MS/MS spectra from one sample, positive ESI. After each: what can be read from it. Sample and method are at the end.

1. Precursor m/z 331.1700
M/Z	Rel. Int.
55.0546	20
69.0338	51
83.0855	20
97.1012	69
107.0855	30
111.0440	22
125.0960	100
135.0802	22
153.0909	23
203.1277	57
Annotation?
Low-mass fragments fit 111.0440 C6H7O2+, 107.0855 C8H11+, 97.1012 C7H13+, 83.0855 C6H11+, 69.0338 C4H5O+, 55.0546 C4H7+. No confident formula. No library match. tR 4.3 min.

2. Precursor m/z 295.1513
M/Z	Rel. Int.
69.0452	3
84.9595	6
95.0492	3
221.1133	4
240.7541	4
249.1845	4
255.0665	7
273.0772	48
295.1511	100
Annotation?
Best ion formula, uncertain: C14H24NaO5+. This ion alone may not settle the call. tR 4.3 min.

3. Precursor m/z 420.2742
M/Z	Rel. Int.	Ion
69.0337	4	C4H5O+
85.0282	1	C4H5O2+
173.8684	1
190.2198	1
274.2161	29	C18H28NO+
275.2191	3
287.1883	1
292.2270	4	C18H30NO2+
368.0461	1
420.2742	100	C24H38NO5+ (precursor)
What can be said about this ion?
Best ion formula, uncertain: C24H38NO5+. This scan alone may not settle the call. (p = 0.88). tR 4.3 min.

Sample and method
MS platform: Q Exactive
Run type: blank
Method: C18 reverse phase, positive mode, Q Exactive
Title: ONR Primary - plasma
Accession: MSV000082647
